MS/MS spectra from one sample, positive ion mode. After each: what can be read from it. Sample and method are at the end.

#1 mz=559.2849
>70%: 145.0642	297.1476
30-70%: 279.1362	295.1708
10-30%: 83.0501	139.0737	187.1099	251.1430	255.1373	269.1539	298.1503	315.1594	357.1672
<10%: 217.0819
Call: Tentative formulas, best first: C24H48O12P+ (score 0.24, explains 97%); C29H44NaO9+ (score 0.10, explains 100%). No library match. Retention 4.8 min.

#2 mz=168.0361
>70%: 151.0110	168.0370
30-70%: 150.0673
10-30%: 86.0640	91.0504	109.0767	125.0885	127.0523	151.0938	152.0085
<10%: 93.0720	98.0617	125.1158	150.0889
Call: Formula: undetermined. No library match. Retention 5.1 min.

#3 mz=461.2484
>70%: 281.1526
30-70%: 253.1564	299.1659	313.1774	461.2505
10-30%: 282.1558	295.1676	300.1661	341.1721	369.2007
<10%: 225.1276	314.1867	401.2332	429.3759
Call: Tentative formulas, best first: C21H37N2O9+ (score 0.13, explains 89%). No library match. Retention 5.1 min.

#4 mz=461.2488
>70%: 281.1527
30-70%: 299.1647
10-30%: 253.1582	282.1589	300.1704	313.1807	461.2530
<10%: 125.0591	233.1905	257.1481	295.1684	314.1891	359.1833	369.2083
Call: Tentative formulas, best first: C21H37N2O9+ (score 0.08, explains 96%). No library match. Retention 5.1 min.

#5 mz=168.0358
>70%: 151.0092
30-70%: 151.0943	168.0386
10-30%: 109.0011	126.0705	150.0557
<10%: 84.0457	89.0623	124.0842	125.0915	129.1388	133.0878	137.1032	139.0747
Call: Mass differences fit NH3 to 151.0092. Formula: undetermined. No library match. Retention 5.2 min.

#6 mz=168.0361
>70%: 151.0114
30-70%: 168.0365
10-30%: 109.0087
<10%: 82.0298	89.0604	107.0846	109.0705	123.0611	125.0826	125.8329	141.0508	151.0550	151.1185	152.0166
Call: Formula: undetermined. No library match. Retention 5.2 min.

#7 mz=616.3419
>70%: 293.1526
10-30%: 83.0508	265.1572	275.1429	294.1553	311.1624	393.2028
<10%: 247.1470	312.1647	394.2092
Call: Fragments with one fitting formula: 83.0508 C5H7O+. Tentative formulas, best first: C27H55NO12P+ (score 0.09, explains 100%). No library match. Retention 5.3 min.

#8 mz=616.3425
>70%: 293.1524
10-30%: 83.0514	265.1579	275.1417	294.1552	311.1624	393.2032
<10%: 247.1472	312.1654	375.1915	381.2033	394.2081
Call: Tentative formulas, best first: C27H55NO12P+ (score 0.12, explains 92%). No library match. Retention 5.3 min.

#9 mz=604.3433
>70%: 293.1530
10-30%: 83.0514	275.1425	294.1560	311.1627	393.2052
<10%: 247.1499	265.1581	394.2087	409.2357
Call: Tentative formulas, best first: C31H51NNaO9+ (score 0.08, explains 93%). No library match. Retention 5.4 min.

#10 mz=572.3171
>70%: 83.0512	295.1679 [C20H23O2+]	355.1889 [C22H27O4+]	455.2422 [C27H35O6+]
30-70%: 239.1410 [C17H19O+]	267.1735 [C19H23O+]	285.1826 [C19H25O2+]	313.1783 [C20H25O3+]
10-30%: 229.1210 [C15H17O2+]	255.1368 [C17H19O2+]	296.1719	356.1928	456.2456	495.2742 [C30H39O6+ (loss of C2H7NO2)]
Call: Likely formula C32H42O8 ([M+NH4]+, ion C32H46NO8+). Retention 5.4 min.

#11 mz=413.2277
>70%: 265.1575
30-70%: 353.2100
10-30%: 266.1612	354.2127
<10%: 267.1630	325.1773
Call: Tentative formulas, best first: C20H33N2O7+ (score 0.14, explains 100%). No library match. Retention 5.4 min.

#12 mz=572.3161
>70%: 83.0514	295.1680 [C20H23O2+]	355.1891 [C22H27O4+]	455.2408 [C27H35O6+]
30-70%: 239.1431 [C17H19O+]	267.1715 [C19H23O+]	313.1779 [C20H25O3+]	456.2456	495.2733 [C30H39O6+ (loss of C2H7NO2)]
10-30%: 229.1203 [C15H17O2+]	255.1359 [C17H19O2+]	285.1849 [C19H25O2+]	296.1711	356.1922
Call: Likely formula C32H42O8 ([M+NH4]+, ion C32H46NO8+). Retention 5.5 min.

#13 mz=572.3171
>70%: 83.0516	295.1681 [C20H23O2+]	355.1889 [C22H27O4+]	455.2420 [C27H35O6+]
30-70%: 239.1425 [C17H19O+]	267.1734 [C19H23O+]	313.1787 [C20H25O3+]
10-30%: 229.1213 [C15H17O2+]	255.1370 [C17H19O2+]	285.1843 [C19H25O2+]	296.1718	356.1910	456.2456	495.2733 [C30H39O6+ (loss of C2H7NO2)]
Call: Likely formula C32H42O8 ([M+NH4]+, ion C32H46NO8+). Retention 5.5 min.

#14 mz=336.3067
>70%: 151.0964 [C6H15O4+]	319.2831 [C18H39O4+ (loss of NH3)]
30-70%: 89.0610	133.0863
10-30%: 320.2877
<10%: 85.1040	107.0711 [C4H11O3+]	113.1321 [C8H17+]	152.1000
Call: [M+NH4]+ of C18H38O4; a weak lead is Triethylene Glycol Monododecyl Ether, CCCCCCCCCCCCOCCOCCOCCO or something close to it. Likely class: Organooxygen compounds. A better scan would help confirm this. Retention 5.6 min.
Possible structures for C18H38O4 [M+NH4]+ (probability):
  0.69 Triethylene Glycol Monododecyl Ether, CCCCCCCCCCCCOCCOCCOCCO
  0.31 none of these

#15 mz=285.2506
>70%: 138.0916 [C8H12NO+]	156.1008 [C8H14NO2+]
10-30%: 71.0902	110.1002
<10%: 113.1336 [C8H17+]	157.1064	174.1138	268.2324	269.2476
Call: Likely formula C16H29NO2 ([M+NH4]+, ion C16H33N2O2+). A better scan would help confirm this. Retention 5.6 min.
Possible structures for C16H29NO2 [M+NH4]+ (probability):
  0.12 CCCCCCCCOC(=O)CCCCCCC#N (in silico)
  0.05 CCCCC(CC)COC(=O)CCCCCCC#N (in silico)
  0.83 none of these

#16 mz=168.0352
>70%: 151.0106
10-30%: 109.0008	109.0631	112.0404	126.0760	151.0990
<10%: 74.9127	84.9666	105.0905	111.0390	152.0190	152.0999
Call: Formula: undetermined. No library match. Retention 5.6 min.

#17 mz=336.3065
>70%: 151.0962 [C6H15O4+]	319.2835 [C18H39O4+ (loss of NH3)]
30-70%: 89.0609
10-30%: 107.0698 [C4H11O3+]	133.0844
<10%: 85.1024 [C6H13+]	127.1462 [C9H19+]	152.0931 [C5H14NO4+]	213.2197	250.9332	319.3472	320.2802 [C17H38NO4+ (loss of CH4)]
Call: [M+NH4]+ of C18H38O4; a weak lead is Triethylene Glycol Monododecyl Ether, CCCCCCCCCCCCOCCOCCOCCO or something close to it. Likely class: Organooxygen compounds. Retention 5.6 min.
Possible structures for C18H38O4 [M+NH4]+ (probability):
  0.69 Triethylene Glycol Monododecyl Ether, CCCCCCCCCCCCOCCOCCOCCO
  0.06 2-[2-[2-(10-methylundecoxy)ethoxy]ethoxy]ethanol, CC(C)CCCCCCCCCOCCOCCOCCO
  0.05 2-[2-[2-(3-methylundecoxy)ethoxy]ethoxy]ethanol, CCCCCCCCC(C)CCOCCOCCOCCO
  0.04 2-[2-[2-(9-methylundecoxy)ethoxy]ethoxy]ethanol, CCC(C)CCCCCCCCOCCOCCOCCO
  0.03 2-[2-[2-(5-methylundecoxy)ethoxy]ethoxy]ethanol, CCCCCCC(C)CCCCOCCOCCOCCO
  0.13 none of these

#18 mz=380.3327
>70%: 363.3110 [C20H43O5+ (loss of NH3)]
30-70%: 133.0865	195.1213 [C8H19O5+]
10-30%: 89.0609	177.1132	364.3131
<10%: 85.1021 [C6H13+]	99.1172 [C7H15+]	169.1927
Call: [M+NH4]+ of C20H42O5; a weak lead is 3,6,9,12-Tetraoxatetracosan-1-ol, CCCCCCCCCCCCOCCOCCOCCOCCO or something close to it. Likely class: Organooxygen compounds. Retention 5.6 min.
Possible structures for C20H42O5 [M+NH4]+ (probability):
  0.58 3,6,9,12-Tetraoxatetracosan-1-ol, CCCCCCCCCCCCOCCOCCOCCOCCO
  0.42 none of these

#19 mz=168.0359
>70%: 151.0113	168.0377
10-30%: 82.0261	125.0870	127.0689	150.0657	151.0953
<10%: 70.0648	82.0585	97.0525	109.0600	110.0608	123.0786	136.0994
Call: Formula: undetermined. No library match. Retention 5.9 min.

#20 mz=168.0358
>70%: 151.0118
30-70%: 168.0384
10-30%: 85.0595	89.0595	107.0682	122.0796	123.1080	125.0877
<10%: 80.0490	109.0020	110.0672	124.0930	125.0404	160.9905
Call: Formula: undetermined. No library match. Retention 5.9 min.

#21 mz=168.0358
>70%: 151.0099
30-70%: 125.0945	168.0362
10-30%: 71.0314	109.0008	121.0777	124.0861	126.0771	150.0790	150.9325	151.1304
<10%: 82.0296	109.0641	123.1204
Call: Mass differences fit NH3 to 151.0099. Formula: undetermined. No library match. Retention 6.0 min.

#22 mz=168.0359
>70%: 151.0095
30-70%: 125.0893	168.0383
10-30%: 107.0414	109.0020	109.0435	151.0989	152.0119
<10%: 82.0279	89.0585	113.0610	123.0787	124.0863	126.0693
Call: Mass differences fit NH3 to 151.0095. Formula: undetermined. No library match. Retention 6.0 min.

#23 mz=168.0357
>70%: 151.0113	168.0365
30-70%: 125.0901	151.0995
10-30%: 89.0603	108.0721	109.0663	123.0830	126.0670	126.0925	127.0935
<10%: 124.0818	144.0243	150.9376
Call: Formula: undetermined. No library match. Retention 6.0 min.

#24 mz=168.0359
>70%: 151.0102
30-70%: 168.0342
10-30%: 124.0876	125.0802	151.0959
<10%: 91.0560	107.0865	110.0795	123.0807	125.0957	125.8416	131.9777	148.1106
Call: Mass differences fit NH3 to 151.0102. Formula: undetermined. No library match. Retention 6.1 min.

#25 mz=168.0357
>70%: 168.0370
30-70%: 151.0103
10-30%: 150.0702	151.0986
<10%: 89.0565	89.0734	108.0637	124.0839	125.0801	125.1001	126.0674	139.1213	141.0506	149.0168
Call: Mass differences fit NH3 to 151.0103. Formula: undetermined. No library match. Retention 6.1 min.

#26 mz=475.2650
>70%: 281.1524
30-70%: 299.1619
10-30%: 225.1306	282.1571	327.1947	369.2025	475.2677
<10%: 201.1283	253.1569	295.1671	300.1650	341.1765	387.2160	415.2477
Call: Tentative formulas, best first: C22H39N2O9+ (score 0.10, explains 100%). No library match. Retention 6.1 min.

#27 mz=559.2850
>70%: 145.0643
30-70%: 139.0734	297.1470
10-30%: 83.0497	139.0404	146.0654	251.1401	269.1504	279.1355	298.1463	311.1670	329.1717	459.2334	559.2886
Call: Tentative formulas, best first: C24H48O12P+ (score 0.24, explains 96%); C31H44O7P+ (score 0.09, explains 96%). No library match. Retention 6.2 min.

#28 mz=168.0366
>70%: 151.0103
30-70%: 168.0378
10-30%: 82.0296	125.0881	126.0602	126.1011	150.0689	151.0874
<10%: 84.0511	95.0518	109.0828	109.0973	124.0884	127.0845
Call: Mass differences fit NH3 to 151.0103. Formula: undetermined. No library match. Retention 6.2 min.

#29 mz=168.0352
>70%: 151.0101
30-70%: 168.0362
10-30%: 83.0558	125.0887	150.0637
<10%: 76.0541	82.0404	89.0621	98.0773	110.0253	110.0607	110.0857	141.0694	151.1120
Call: Tentative composition C5H6N5S+. Retention 6.2 min.

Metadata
Source given for the study: eudicotyledons
Acquired on: Maxis II q-TOF
Preparation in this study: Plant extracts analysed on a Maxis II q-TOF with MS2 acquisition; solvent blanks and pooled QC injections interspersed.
Data set: Various plant parts
